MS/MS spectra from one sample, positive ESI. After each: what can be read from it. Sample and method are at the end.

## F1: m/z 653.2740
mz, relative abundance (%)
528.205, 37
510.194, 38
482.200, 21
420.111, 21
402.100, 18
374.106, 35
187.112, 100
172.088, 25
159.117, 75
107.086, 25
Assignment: Small ions: 159.117 C12H15+, 107.086 C8H11+. Ranked ion formulas (unconfirmed): C31H45N2O11S+ 0.09. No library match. It comes off at 4.1 min.

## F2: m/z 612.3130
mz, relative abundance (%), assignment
376.139, 100, C19H22NO7+
266.102, 27, C13H16NO5+
205.122, 41, C13H17O2+
187.112, 24, C13H15O+
177.127, 62, C12H17O+
159.117, 44, C12H15+
133.101, 14, C10H13+
119.086, 21, C9H11+
111.044, 14, C6H7O2+
107.085, 66, C8H11+
Assignment: Ion C29H46N3O11+, likely [M+NH4]+ of C29H42N2O11; structure open. This ion alone may not settle the call. Estimated probability 0.89. It comes off at 4.1 min.

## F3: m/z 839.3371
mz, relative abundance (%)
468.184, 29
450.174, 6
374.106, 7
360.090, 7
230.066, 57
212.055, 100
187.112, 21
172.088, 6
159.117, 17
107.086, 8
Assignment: Small ions: 159.117 C12H15+, 107.086 C8H11+. No confident formula. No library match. It comes off at 4.1 min.

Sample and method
Organism or sample type: Streptomyces sp.
Mass spectrometer: Q Exactive
Study design: Culture extracts of about 100 Streptomyces strains grown on ISP-2 agar medium were profiled by untargeted LC-MS/MS to expand public MS/MS data on actinomycete natural products. The design is a survey of many strains, with no treatment comparison.
Sample metadata: time: 14 days; extract: methanol; method: C18 reversed phase, positive mode DDA, Q Exactive; medium: ISP-2 agar; material: culture extract
Study: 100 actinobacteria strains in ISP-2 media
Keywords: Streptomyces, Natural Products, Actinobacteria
